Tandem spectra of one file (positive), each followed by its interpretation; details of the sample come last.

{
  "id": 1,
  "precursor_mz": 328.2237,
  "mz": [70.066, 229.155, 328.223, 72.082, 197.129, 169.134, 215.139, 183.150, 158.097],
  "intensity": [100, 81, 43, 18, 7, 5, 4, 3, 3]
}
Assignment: [M+H]+ of C16H29N3O4; a weak lead is Diprotin B, CC(C)CC(NC(=O)C1CCCN1C(=O)C(N)C(C)C)C(=O)O or something close to it. Class: Carboxylic acids and derivatives. Estimated probability 0.52. Eluted at 97 s.
Ranked candidates for C16H29N3O4 [M+H]+: Diprotin B, CC(C)CC(NC(=O)C1CCCN1C(=O)C(N)C(C)C)C(=O)O (0.30) | CCC(C)C(NC(=O)C1CCCN1C(=O)C(N)C(C)C)C(=O)O (0.11) | none of these (0.59)

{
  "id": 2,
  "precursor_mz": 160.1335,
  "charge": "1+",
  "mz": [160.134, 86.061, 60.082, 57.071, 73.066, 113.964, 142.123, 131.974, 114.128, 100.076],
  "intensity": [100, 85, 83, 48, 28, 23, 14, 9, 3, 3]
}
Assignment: Neutral losses: H2O to 142.123. Best ion formula, uncertain: C8H18NO2+. The call may need more than this one scan. Estimated probability 0.84. Eluted at 95 s.

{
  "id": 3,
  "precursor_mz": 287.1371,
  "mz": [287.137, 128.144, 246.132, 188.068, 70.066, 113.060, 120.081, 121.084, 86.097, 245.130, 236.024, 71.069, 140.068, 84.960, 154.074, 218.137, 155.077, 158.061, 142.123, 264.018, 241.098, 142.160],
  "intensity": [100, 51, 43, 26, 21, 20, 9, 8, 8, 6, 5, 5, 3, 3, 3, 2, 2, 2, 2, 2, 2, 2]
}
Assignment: Ion C14H20N2NaO3+, likely [M+Na]+ of C14H20N2O3; structure open. Class: Carboxylic acids and derivatives. Estimated probability 0.85. Eluted at 98 s.
Ranked candidates for C14H20N2O3 [M+Na]+: Phenylalanylvaline, CC(C)C(NC(=O)C(N)Cc1ccccc1)C(=O)O (0.06) | Valylphenylalanine, CC(C)C(N)C(=O)NC(Cc1ccccc1)C(=O)O (0.05) | none of these (0.89)

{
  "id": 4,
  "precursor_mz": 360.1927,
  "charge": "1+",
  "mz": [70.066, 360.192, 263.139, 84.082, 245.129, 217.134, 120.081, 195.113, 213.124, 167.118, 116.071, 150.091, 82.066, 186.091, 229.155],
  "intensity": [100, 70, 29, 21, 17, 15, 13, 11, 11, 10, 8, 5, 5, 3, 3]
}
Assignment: [M+H]+ of C19H25N3O4; a weak lead is Pro-Pro-Phe, O=C(O)C(Cc1ccccc1)NC(=O)C1CCCN1C(=O)C1CCCN1 or something close to it. Class: Polypeptides. Estimated probability 0.55. Eluted at 93 s.
Ranked candidates for C19H25N3O4 [M+H]+: Pro-Pro-Phe, O=C(O)C(Cc1ccccc1)NC(=O)C1CCCN1C(=O)C1CCCN1 (0.55) | Pro-Phe-Pro, O=C(NC(Cc1ccccc1)C(=O)N1CCCC1C(=O)O)C1CCCN1 (0.04) | none of these (0.41)

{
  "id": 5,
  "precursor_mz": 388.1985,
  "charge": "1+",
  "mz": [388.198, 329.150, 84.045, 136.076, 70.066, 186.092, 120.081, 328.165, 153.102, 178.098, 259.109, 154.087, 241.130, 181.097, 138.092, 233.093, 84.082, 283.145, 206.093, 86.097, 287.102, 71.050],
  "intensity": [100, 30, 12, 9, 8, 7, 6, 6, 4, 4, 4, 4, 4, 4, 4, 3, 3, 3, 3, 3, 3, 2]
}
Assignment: Ion C19H26N5O4+, likely [M+H]+ of C19H25N5O4; structure open. Estimated probability 0.74. Eluted at 96 s.

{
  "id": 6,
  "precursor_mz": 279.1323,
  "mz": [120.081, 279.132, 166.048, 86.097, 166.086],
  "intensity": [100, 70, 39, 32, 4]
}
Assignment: Ion C12H20N2NaO4+, likely [M+Na]+ of C12H20N2O4; structure open. Class: Carboxylic acids and derivatives. Another ion of the same compound would help confirm this. Estimated probability 0.89. Eluted at 93 s.

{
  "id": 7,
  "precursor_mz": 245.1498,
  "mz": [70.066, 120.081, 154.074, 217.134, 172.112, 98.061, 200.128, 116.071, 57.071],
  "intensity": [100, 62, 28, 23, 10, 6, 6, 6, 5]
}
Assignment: Best ion formula, uncertain: C11H21N2O4+. Estimated probability 0.75. Eluted at 98 s.

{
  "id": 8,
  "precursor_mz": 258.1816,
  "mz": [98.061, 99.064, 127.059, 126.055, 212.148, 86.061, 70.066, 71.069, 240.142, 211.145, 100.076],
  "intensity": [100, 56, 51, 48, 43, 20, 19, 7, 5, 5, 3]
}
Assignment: Low-mass fragments fit 126.055 C6H8NO2+, 98.061 C5H8NO+, 86.061 C4H8NO+. No confident formula. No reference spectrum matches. Eluted at 94 s.

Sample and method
Organism or sample type: Pseudomonas aeruginosa
Mass spectrometer: Q Exactive Focus
Preparation in this study: UHPLC-HRMS on a Q Exactive Focus in positive ionisation mode.
Sample: method: UHPLC-HRMS Q Exactive Focus positive mode; strain: PA14; genotype: M1 mutant
Project: PA M1 PA14 dataset workshop material
